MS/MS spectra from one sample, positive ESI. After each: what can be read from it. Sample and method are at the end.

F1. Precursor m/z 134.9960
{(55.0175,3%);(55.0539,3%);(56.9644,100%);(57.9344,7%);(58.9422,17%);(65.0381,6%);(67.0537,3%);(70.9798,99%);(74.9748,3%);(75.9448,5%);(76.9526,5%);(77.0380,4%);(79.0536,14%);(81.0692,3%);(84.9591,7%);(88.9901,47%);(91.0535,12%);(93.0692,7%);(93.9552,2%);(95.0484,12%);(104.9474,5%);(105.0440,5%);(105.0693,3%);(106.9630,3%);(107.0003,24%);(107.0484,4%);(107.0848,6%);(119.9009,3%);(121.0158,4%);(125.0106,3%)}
Likely calcium adduct ion: CaC2H7O4+. Confidence 0.93. tR 12.8 min.

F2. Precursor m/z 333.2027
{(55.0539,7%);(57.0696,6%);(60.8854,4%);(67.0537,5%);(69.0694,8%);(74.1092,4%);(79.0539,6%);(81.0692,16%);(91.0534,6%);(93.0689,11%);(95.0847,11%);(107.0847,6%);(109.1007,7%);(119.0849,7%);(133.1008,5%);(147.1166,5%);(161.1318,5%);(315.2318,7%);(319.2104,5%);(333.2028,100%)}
Ion formula probably C18H30NaO4+. The call may need more than this one scan. Confidence 0.67. tR 12.8 min.
Annotated peaks: 333.2028: C18H30NaO4+ (precursor); 161.1318: C12H17+; 147.1166: C11H15+; 133.1008: C10H13+; 119.0849: C9H11+; 109.1007: C8H13+; 107.0847: C8H11+; 95.0847: C7H11+; 93.0689: C7H9+; 91.0534: C7H7+; 81.0692: C6H9+; 79.0539: C6H7+; 69.0694: C5H9+; 67.0537: C5H7+; 57.0696: C4H9+; 55.0539: C4H7+

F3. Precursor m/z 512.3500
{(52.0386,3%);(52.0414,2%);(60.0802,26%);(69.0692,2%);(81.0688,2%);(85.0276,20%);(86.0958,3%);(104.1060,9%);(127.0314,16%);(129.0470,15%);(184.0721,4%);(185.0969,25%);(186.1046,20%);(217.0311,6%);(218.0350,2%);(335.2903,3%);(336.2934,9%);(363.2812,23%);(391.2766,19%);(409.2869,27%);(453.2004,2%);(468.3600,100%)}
Ion C27H50N3O4S+, likely [M]+ of C27H50N3O4S; structure open. Confidence 0.82. tR 12.8 min.
Structure candidates for C27H50N3O4S [M]+, most likely first: CCCCCCCCCCCCCCCCC(Sc1ncc(CC(C(=O)O)[N+](C)(C)C)[nH]1)C(=O)O (in silico): 17%; something else: 83%
Annotated peaks: 468.3600: C26H50N3O2S+ (CO2 lost); 363.2812: C22H39N2S+; 217.0311: C12H9O2S+; 186.1046: C8H16N3S+; 129.0470: C5H9N2S+; 127.0314: C5H7N2S+; 104.1060: C5H14NO+; 85.0276: C4H5O2+; 60.0802: C3H10N+

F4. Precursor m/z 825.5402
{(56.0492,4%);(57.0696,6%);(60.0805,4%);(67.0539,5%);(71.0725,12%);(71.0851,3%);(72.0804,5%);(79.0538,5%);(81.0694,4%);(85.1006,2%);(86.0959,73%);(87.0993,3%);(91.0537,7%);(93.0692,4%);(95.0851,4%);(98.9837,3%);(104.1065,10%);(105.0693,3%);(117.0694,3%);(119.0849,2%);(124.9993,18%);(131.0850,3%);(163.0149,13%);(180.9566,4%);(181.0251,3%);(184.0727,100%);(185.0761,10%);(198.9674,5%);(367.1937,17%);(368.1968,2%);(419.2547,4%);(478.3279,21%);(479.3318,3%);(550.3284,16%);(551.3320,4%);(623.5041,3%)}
Small ions: 104.1065 C5H14NO+, 91.0537 C7H7+, 86.0959 C5H12N+, 57.0696 C4H9+. No formula scored well. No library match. tR 12.8 min.

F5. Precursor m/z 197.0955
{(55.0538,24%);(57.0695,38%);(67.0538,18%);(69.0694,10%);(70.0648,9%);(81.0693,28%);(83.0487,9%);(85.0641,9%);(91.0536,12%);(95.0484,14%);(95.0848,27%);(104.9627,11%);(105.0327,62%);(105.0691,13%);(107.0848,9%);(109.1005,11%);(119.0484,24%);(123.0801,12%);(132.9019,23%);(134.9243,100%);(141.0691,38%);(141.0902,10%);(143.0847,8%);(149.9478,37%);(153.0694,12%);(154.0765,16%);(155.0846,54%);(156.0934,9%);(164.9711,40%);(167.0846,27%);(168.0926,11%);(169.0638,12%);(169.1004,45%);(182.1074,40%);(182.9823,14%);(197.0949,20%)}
Ion C14H13O+, likely [M+H]+ of C14H12O; structure open. Confidence 0.76. tR 12.8 min.
Annotated peaks: 197.0949: C14H13O+ (precursor); 169.1004: C13H13+ (CO lost); 169.0638: C12H9O+ (C2H4 lost); 168.0926: C13H12+•; 167.0846: C13H11+ (CH2O lost); 155.0846: C12H11+ (C2H2O lost); 154.0765: C12H10+•; 153.0694: C12H9+ (C2H4O lost); 143.0847: C11H11+ (C3H2O lost); 141.0691: C11H9+ (C3H4O lost); 119.0484: C8H7O+ (C6H6 lost); 105.0691: C8H9+ (C6H4O lost); 105.0327: C7H5O+ (C7H8 lost); 95.0484: C6H7O+; 91.0536: C7H7+; 83.0487: C5H7O+; 81.0693: C6H9+; 67.0538: C5H7+; 55.0538: C4H7+

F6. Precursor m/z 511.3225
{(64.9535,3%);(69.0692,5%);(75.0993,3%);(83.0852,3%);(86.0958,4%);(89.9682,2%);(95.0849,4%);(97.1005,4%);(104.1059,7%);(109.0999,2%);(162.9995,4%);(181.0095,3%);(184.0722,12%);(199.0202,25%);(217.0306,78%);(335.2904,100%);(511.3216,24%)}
Ion formula probably C26H48NaO8+. Confidence 0.65. tR 12.8 min.
Annotated peaks: 511.3216: C26H48NaO8+ (precursor); 335.2904: C20H40NaO2+; 217.0306: C6H10NaO7+; 199.0202: C6H8NaO6+; 184.0722: C9H12O4+•; 69.0692: C5H9+

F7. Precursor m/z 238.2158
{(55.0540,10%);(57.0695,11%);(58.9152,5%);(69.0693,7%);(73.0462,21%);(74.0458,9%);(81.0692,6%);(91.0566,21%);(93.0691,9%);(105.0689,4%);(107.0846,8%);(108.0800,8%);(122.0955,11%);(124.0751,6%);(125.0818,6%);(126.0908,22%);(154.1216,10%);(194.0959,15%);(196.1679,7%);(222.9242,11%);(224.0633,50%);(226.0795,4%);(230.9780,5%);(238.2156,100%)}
Ion formula probably C15H28NO+. tR 12.8 min.

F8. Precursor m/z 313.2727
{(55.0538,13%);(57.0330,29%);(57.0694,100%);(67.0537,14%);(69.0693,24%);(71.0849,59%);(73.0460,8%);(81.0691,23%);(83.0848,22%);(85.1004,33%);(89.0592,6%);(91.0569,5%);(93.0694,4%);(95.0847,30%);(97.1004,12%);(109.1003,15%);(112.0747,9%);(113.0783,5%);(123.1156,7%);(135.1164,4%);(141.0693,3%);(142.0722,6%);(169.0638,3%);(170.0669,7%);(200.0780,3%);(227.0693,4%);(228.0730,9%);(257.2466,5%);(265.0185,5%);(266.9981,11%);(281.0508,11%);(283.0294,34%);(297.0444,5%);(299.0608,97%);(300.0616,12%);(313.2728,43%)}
Small ions: 123.1156 C9H15+, 112.0747 C6H10NO+, 109.1003 C8H13+, 97.1004 C7H13+, 95.0847 C7H11+, 89.0592 C4H9O2+, 85.1004 C6H13+, 83.0848 C6H11+, 81.0691 C6H9+, 71.0849 C5H11+, 69.0693 C5H9+, 67.0537 C5H7+, 57.0694 C4H9+, 57.0330 C3H5O+, 55.0538 C4H7+. No formula scored well. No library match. tR 12.8 min.

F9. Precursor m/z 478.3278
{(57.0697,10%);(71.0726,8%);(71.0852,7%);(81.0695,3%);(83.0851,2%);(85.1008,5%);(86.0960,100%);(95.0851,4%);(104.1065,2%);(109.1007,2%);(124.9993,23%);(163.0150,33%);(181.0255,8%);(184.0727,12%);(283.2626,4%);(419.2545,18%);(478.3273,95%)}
Tentatively the lipid LPC 16:0 (C24H50NO7P, [M+H-H2O]+). Confidence 0.56. tR 12.8 min.
Annotated peaks: 478.3273: C24H49NO6P+ (precursor); 184.0727: C5H15NO4P+; 181.0255: C5H10O5P+; 163.0150: C5H8O4P+; 124.9993: C2H6O4P+; 95.0851: C7H11+; 86.0960: C5H12N+; 85.1008: C6H13+; 71.0852: C5H11+; 57.0697: C4H9+

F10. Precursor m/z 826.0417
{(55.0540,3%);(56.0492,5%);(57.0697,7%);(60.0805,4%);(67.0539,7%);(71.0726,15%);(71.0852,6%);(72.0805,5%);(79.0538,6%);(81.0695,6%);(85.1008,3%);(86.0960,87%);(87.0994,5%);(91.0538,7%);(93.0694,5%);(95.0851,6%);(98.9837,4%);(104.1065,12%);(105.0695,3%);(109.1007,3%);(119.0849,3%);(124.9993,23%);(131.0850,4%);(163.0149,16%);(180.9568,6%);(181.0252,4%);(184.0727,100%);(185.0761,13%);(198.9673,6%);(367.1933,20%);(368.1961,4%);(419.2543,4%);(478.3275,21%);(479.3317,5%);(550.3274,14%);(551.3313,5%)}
Small ions: 104.1065 C5H14NO+, 95.0851 C7H11+, 91.0538 C7H7+, 86.0960 C5H12N+, 81.0695 C6H9+, 79.0538 C6H7+, 72.0805 C4H10N+, 71.0852 C5H11+, 67.0539 C5H7+, 57.0697 C4H9+. No formula scored well. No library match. tR 12.8 min.

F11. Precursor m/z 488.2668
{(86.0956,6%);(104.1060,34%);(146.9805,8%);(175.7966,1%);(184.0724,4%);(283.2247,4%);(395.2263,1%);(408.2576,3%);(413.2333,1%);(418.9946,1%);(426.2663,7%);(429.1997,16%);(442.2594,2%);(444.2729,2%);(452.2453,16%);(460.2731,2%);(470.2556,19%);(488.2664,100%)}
Mass differences fit H2O to 470.2556. Small ions: 104.1060 C5H14NO+, 86.0956 C5H12N+. No formula scored well. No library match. tR 12.8 min.

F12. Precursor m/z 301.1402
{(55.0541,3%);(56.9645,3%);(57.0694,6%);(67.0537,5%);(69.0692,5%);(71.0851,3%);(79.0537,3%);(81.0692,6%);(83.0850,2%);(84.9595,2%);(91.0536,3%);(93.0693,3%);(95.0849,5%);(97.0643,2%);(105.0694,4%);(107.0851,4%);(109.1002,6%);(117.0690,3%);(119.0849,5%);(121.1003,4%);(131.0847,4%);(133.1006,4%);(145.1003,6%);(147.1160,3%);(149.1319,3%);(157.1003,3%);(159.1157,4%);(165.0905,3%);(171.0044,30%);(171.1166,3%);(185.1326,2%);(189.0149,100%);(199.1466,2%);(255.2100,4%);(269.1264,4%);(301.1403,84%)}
Likely MEHP, CCCCC(CC)COC(=O)c1ccccc1C(=O)O or a close isomer (C16H22O4, [M+Na]+). Likely class: Benzene and substituted derivatives. Confidence 0.71. tR 12.8 min.
Structure candidates for C16H22O4 [M+Na]+, most likely first: MEHP, CCCCC(CC)COC(=O)c1ccccc1C(=O)O: 40%; Octyl hydrogen phthalate, CCCCCCCCOC(=O)c1ccccc1C(=O)O: 3%; Dibutyl phthalate, CCCCOC(=O)c1ccccc1C(=O)OCCCC: 3%; something else: 54%
Annotated peaks: 301.1403: C16H22NaO4+ (precursor); 189.0149: C8H6NaO4+; 159.1157: C12H15+; 145.1003: C11H13+; 131.0847: C10H11+; 119.0849: C9H11+; 109.1002: C8H13+; 95.0849: C7H11+; 81.0692: C6H9+; 69.0692: C5H9+; 67.0537: C5H7+; 57.0694: C4H9+

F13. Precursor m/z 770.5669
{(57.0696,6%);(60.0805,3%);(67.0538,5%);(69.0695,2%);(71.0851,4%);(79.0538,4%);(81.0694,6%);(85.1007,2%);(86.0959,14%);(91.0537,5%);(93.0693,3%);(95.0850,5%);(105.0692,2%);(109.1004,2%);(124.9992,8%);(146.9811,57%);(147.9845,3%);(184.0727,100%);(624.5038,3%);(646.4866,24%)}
Ion formula probably C43H81NO8P+. tR 12.8 min.
Annotated peaks: 184.0727: C5H15NO4P+; 124.9992: C2H6O4P+; 95.0850: C7H11+; 91.0537: C7H7+; 86.0959: C5H12N+; 81.0694: C6H9+; 71.0851: C5H11+; 67.0538: C5H7+; 57.0696: C4H9+

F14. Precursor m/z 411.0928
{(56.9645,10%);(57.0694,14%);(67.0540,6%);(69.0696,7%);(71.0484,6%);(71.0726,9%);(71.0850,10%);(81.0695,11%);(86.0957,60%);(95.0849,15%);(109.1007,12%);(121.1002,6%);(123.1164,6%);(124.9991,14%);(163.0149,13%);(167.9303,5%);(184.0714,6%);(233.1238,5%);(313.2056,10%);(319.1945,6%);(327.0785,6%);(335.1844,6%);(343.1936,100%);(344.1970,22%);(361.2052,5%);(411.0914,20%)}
Small ions: 123.1164 C9H15+, 121.1002 C9H13+, 109.1007 C8H13+, 95.0849 C7H11+, 86.0957 C5H12N+, 81.0695 C6H9+, 71.0850 C5H11+, 71.0484 C4H7O+, 69.0696 C5H9+, 67.0540 C5H7+, 57.0694 C4H9+. No formula scored well. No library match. tR 12.8 min.

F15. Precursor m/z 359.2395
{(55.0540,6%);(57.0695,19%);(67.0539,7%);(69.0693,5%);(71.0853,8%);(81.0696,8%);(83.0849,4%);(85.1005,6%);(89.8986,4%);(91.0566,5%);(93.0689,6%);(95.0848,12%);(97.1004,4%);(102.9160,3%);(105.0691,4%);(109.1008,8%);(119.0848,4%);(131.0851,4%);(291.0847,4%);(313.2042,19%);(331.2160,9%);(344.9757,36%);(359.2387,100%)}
Small ions: 131.0851 C10H11+, 119.0848 C9H11+, 109.1008 C8H13+, 105.0691 C8H9+, 97.1004 C7H13+, 95.0848 C7H11+, 93.0689 C7H9+, 85.1005 C6H13+, 83.0849 C6H11+, 81.0696 C6H9+, 71.0853 C5H11+, 69.0693 C5H9+, 67.0539 C5H7+, 57.0695 C4H9+, 55.0540 C4H7+. No formula scored well. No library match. tR 12.8 min.

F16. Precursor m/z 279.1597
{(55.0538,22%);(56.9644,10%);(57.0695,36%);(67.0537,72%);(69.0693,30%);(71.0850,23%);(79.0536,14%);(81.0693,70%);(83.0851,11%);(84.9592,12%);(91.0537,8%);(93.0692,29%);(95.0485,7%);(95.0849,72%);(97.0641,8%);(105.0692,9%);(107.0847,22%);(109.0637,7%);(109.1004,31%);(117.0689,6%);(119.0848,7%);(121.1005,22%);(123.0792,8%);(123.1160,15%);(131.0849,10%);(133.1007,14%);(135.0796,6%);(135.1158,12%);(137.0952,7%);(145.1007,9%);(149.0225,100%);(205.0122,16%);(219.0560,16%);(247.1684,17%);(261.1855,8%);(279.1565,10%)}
Ion C16H23O4+, likely [M+H]+ of C16H22O4; structure open. Likely class: Benzene and substituted derivatives. Confidence 0.96. tR 12.8 min.
Structure candidates for C16H22O4 [M+H]+, most likely first: Dibutyl phthalate, CCCCOC(=O)c1ccccc1C(=O)OCCCC: 30%; Diisobutyl phthalate, CC(C)COC(=O)c1ccccc1C(=O)OCC(C)C: 6%; something else: 64%
Annotated peaks: 279.1565: C16H23O4+ (precursor); 149.0225: C8H5O3+; 145.1007: C11H13+; 137.0952: C9H13O+; 135.1158: C10H15+; 135.0796: C9H11O+; 133.1007: C10H13+; 131.0849: C10H11+; 123.1160: C9H15+; 123.0792: C8H11O+; 121.1005: C9H13+; 119.0848: C9H11+; 117.0689: C9H9+; 109.1004: C8H13+; 109.0637: C7H9O+; 107.0847: C8H11+; 105.0692: C8H9+; 97.0641: C6H9O+; 95.0849: C7H11+; 95.0485: C6H7O+; 93.0692: C7H9+; 91.0537: C7H7+; 83.0851: C6H11+; 81.0693: C6H9+; 79.0536: C6H7+; 71.0850: C5H11+; 69.0693: C5H9+; 67.0537: C5H7+; 57.0695: C4H9+; 55.0538: C4H7+

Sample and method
Species: Homo sapiens
MS platform: Orbitrap Fusion Lumos
Preparation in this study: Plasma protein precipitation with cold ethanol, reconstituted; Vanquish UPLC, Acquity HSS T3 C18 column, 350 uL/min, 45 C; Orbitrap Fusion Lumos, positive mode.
Sample: method: C18 HSS T3, positive mode; extract: cold ethanol protein precipitation; material: plasma (NIST SRM 1950)
Project: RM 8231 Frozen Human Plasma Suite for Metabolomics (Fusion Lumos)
